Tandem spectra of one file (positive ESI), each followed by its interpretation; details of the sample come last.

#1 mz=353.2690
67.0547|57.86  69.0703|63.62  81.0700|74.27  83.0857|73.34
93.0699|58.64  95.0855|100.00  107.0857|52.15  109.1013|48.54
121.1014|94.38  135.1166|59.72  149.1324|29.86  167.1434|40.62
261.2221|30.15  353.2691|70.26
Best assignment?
Composition C21H37O4+; not identified further. A better scan would help confirm this. Confidence 0.96. RT 6.6 min.
Peak assignments: 67.0547 C5H7+ | 69.0703 C5H9+ | 81.0700 C6H9+ | 83.0857 C6H11+ | 93.0699 C7H9+ | 95.0855 C7H11+ | 107.0857 C8H11+ | 109.1013 C8H13+ | 121.1014 C9H13+ | 135.1166 C10H15+ | 149.1324 C11H17+ | 167.1434 C11H19O+ | 261.2221 C18H29O+ (C3H8O3 lost) | 353.2691 precursor

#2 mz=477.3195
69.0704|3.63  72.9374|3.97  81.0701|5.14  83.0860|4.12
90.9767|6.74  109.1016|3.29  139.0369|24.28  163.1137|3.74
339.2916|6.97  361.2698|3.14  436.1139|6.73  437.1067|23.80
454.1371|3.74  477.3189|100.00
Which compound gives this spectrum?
Fragments with one fitting formula: 109.1016 C8H13+, 83.0860 C6H11+, 81.0701 C6H9+, 69.0704 C5H9+. RT 8.3 min.

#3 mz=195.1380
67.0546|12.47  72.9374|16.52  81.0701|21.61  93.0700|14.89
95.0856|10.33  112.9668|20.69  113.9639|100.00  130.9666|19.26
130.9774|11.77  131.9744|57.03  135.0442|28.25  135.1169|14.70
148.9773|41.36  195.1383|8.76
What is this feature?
Ion C12H19O2+, likely [M+H]+ of C12H18O2; structure open. Some main peaks are unassigned, so the spectrum may be mixed. RT 6.6 min.

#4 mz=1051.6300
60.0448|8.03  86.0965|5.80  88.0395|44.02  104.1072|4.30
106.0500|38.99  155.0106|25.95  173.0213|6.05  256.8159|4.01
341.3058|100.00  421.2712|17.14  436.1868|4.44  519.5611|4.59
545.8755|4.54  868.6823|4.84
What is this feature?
Fragments with one fitting formula: 106.0500 C3H8NO3+, 88.0395 C3H6NO2+, 86.0965 C5H12N+, 60.0448 C2H6NO+. RT 7.0 min.

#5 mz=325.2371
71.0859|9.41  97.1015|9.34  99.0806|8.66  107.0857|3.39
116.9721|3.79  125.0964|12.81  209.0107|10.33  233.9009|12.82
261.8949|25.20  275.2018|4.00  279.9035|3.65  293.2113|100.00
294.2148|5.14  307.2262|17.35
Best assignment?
Tentatively the lipid FA 18:3;O2 methyl ester (C19H32O4, [M+H]+). Confidence 0.64. RT 7.2 min.
Peak assignments: 71.0859 C5H11+ | 97.1015 C7H13+ | 99.0806 C6H11O+ | 125.0964 C8H13O+ | 293.2113 C18H29O3+ (CH4O lost) | 307.2262 C19H31O3+ (H2O lost)

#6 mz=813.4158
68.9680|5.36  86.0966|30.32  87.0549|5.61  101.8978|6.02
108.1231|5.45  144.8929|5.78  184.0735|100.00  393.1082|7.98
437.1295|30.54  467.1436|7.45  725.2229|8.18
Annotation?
Fragments with one fitting formula: 87.0549 C3H7N2O+, 86.0966 C5H12N+. RT 7.2 min.

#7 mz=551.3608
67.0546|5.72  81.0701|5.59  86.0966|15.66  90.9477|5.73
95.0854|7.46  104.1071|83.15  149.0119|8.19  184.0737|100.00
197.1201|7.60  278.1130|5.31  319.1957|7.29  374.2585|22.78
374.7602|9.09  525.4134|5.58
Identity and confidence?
Fragments with one fitting formula: 104.1071 C5H14NO+, 95.0854 C7H11+, 86.0966 C5H12N+, 81.0701 C6H9+, 67.0546 C5H7+. RT 7.5 min.

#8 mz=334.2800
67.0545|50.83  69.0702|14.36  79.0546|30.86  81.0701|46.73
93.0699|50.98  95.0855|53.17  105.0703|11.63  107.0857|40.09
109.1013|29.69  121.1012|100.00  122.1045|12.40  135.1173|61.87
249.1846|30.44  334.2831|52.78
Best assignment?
Fragments with one fitting formula: 121.1012 C9H13+, 109.1013 C8H13+, 107.0857 C8H11+, 105.0703 C8H9+, 95.0855 C7H11+, 93.0699 C7H9+, 81.0701 C6H9+, 79.0546 C6H7+, 69.0702 C5H9+, 67.0545 C5H7+. RT 8.3 min.

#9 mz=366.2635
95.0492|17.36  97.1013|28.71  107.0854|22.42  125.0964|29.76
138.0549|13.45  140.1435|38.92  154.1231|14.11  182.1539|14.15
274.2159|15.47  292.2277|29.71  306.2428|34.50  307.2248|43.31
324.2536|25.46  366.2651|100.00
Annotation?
Composition C21H36NO4+; not identified further. Confidence 0.99. RT 6.8 min.
Peak assignments: 95.0492 C6H7O+ | 97.1013 C7H13+ | 107.0854 C8H11+ | 125.0964 C8H13O+ | 138.0549 C7H8NO2+ | 140.1435 C9H18N+ | 154.1231 C9H16NO+ | 182.1539 C11H20NO+ | 274.2159 C18H28NO+ (C3H8O3 lost) | 292.2277 C18H30NO2+ (C3H6O2 lost) | 306.2428 C19H32NO2+ (C2H4O2 lost) | 324.2536 C19H34NO3+ (C2H2O lost) | 366.2651 precursor

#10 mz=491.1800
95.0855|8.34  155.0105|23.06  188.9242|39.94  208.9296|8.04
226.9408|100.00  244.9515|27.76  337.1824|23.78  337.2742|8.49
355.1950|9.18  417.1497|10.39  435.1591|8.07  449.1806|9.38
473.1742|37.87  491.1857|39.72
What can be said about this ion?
Fragments with one fitting formula: 95.0855 C7H11+. RT 6.3 min.

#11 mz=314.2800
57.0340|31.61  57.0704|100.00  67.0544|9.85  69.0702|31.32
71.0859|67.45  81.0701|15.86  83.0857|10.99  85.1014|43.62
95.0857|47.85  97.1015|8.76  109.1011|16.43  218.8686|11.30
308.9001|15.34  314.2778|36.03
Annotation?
Fragments with one fitting formula: 109.1011 C8H13+, 97.1015 C7H13+, 95.0857 C7H11+, 85.1014 C6H13+, 83.0857 C6H11+, 81.0701 C6H9+, 71.0859 C5H11+, 69.0702 C5H9+, 67.0544 C5H7+, 57.0704 C4H9+, 57.0340 C3H5O+. RT 8.0 min.

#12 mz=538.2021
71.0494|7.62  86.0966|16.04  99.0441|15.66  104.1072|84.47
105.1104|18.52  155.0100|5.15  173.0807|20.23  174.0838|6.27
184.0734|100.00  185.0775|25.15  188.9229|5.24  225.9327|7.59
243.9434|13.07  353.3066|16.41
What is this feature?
Fragments with one fitting formula: 104.1072 C5H14NO+, 99.0441 C5H7O2+, 86.0966 C5H12N+, 71.0494 C4H7O+. RT 6.7 min.

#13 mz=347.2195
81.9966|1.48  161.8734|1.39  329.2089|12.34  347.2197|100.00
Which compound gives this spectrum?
Tentative composition C19H32NaO4+. Confidence 0.72. RT 7.7 min.
Peak assignments: 329.2089 C19H30NaO3+ (H2O lost) | 347.2197 precursor

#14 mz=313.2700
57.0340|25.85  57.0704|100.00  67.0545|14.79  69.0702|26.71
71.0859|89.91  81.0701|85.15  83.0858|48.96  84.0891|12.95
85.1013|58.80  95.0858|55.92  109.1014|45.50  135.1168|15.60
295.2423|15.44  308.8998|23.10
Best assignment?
Fragments with one fitting formula: 109.1014 C8H13+, 95.0858 C7H11+, 85.1013 C6H13+, 83.0858 C6H11+, 81.0701 C6H9+, 71.0859 C5H11+, 69.0702 C5H9+, 67.0545 C5H7+, 57.0704 C4H9+, 57.0340 C3H5O+. RT 7.5 min.

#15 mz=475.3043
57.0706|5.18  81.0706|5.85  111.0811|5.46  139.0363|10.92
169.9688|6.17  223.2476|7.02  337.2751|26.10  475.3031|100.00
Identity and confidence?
Fragments with one fitting formula: 111.0811 C7H11O+, 81.0706 C6H9+, 57.0706 C4H9+. Tentative formulas, best first: C26H44NaO6+ (75% of fragment height). RT 7.8 min.

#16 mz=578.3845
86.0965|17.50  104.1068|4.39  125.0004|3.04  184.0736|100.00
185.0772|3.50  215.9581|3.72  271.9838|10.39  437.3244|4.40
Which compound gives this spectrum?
Ion C29H57NO8P+, likely [M+H]+ of C29H56NO8P; structure open. Confidence 0.81. RT 6.7 min.
Peak assignments: 86.0965 C5H12N+ | 104.1068 C5H14NO+ | 184.0736 C5H15NO4P+

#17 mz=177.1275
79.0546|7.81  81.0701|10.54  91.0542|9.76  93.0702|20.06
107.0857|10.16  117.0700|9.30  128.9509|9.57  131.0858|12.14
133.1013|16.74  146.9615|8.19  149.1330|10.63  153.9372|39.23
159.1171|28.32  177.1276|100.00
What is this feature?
Composition C12H17O+; not identified further. Confidence 1.00. RT 6.6 min.
Peak assignments: 79.0546 C6H7+ (C6H10O lost) | 81.0701 C6H9+ (C6H8O lost) | 91.0542 C7H7+ (C5H10O lost) | 93.0702 C7H9+ (C5H8O lost) | 107.0857 C8H11+ (C4H6O lost) | 117.0700 C9H9+ (C3H8O lost) | 131.0858 C10H11+ (C2H6O lost) | 133.1013 C10H13+ (C2H4O lost) | 149.1330 C11H17+ (CO lost) | 159.1171 C12H15+ (H2O lost) | 177.1276 precursor

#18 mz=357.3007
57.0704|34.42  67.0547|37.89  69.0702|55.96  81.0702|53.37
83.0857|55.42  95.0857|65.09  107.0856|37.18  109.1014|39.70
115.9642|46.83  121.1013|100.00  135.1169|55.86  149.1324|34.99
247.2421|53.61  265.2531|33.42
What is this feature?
Tentatively the lipid MG 18:1 (C21H40O4, [M+H]+). Confidence 0.51. RT 8.3 min.
Peak assignments: 57.0704 C4H9+ | 67.0547 C5H7+ | 69.0702 C5H9+ | 81.0702 C6H9+ | 83.0857 C6H11+ | 95.0857 C7H11+ | 107.0856 C8H11+ | 109.1014 C8H13+ | 121.1013 C9H13+ | 135.1169 C10H15+ | 149.1324 C11H17+ | 247.2421 C18H31+ | 265.2531 C18H33O+ (C3H8O3 lost)

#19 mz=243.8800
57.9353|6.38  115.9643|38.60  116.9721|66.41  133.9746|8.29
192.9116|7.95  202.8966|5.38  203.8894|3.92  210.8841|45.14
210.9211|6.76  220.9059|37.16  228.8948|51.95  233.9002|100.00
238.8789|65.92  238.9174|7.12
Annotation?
Reads as inorganic or metal-containing ion. Confidence 0.80. RT 6.7 min.

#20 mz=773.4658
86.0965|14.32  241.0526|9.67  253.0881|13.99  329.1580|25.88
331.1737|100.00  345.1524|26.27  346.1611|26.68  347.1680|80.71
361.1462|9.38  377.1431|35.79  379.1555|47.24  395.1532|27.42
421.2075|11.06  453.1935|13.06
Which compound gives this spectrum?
Fragments with one fitting formula: 86.0965 C5H12N+. RT 7.4 min.

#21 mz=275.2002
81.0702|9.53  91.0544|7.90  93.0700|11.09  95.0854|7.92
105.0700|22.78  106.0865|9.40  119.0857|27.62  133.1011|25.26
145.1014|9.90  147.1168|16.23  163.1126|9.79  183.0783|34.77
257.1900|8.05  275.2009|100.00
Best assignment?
Losses from the precursor: H2O to 257.1900. Fragments with one fitting formula: 163.1126 C11H15O+, 147.1168 C11H15+, 145.1014 C11H13+, 133.1011 C10H13+, 119.0857 C9H11+, 105.0700 C8H9+, 95.0854 C7H11+, 93.0700 C7H9+, 91.0544 C7H7+, 81.0702 C6H9+. RT 7.3 min.

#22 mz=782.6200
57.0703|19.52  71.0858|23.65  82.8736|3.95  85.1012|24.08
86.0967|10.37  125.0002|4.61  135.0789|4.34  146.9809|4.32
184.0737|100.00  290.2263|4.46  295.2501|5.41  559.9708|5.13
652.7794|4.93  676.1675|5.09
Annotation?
Fragments with one fitting formula: 86.0967 C5H12N+, 85.1012 C6H13+, 71.0858 C5H11+, 57.0703 C4H9+. RT 7.9 min.

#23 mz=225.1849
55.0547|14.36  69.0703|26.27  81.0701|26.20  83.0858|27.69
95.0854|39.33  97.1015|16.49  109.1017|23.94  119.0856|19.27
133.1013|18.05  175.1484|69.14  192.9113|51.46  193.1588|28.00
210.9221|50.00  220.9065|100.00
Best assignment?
Composition C14H25O2+; not identified further. Confidence 0.98. RT 6.5 min.
Peak assignments: 55.0547 C4H7+ | 69.0703 C5H9+ | 81.0701 C6H9+ | 83.0858 C6H11+ | 95.0854 C7H11+ | 97.1015 C7H13+ | 109.1017 C8H13+ | 119.0856 C9H11+ | 175.1484 C13H19+ (CH6O2 lost) | 193.1588 C13H21O+ (CH4O lost)

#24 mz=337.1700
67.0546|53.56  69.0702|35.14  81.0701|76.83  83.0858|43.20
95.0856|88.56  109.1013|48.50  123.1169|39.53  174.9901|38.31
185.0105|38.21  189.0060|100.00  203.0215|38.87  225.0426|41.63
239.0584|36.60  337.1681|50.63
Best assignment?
Fragments with one fitting formula: 123.1169 C9H15+, 109.1013 C8H13+, 95.0856 C7H11+, 83.0858 C6H11+, 81.0701 C6H9+, 69.0702 C5H9+, 67.0546 C5H7+. RT 8.4 min.

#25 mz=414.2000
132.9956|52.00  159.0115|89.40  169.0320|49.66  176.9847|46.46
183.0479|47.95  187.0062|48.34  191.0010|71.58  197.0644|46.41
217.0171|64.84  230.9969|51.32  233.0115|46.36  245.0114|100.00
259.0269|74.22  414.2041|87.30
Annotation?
Reads as calcium adduct ion (CaC15H36NO9+). Confidence 0.60. RT 7.4 min.

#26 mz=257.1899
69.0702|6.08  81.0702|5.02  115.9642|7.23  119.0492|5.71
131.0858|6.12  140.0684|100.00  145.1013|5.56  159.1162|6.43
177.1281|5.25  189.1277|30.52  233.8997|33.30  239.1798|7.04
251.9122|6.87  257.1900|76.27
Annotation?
Ion C18H25O+, likely [M+H]+ of C18H24O; structure open. Some main peaks are unassigned, so the spectrum may be mixed. RT 7.0 min.

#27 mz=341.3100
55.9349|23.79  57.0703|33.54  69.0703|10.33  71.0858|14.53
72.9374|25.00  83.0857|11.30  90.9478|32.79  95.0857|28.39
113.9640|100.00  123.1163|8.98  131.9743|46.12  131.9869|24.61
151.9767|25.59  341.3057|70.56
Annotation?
Fragments with one fitting formula: 95.0857 C7H11+, 83.0857 C6H11+, 71.0858 C5H11+, 69.0703 C5H9+, 57.0703 C4H9+. RT 7.5 min.

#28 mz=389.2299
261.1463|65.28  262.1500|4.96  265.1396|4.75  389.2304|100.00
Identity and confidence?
Tentative composition C21H34NaO5+. Confidence 0.69. RT 6.4 min.
Peak assignments: 261.1463 C14H22NaO3+ | 389.2304 precursor

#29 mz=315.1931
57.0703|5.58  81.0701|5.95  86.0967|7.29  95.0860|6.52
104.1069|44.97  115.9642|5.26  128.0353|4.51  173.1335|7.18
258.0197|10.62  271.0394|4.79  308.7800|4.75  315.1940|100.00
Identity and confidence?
Fragments with one fitting formula: 104.1069 C5H14NO+, 95.0860 C7H11+, 86.0967 C5H12N+, 81.0701 C6H9+, 57.0703 C4H9+. RT 6.8 min.

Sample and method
Species: Mus musculus
Acquired on: Q Exactive
Preparation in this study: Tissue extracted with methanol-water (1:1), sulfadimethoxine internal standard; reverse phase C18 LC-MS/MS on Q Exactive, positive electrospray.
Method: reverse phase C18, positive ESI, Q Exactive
Extract: methanol-water (1:1)
Title: ABX 3D Mouse Plates 1-16
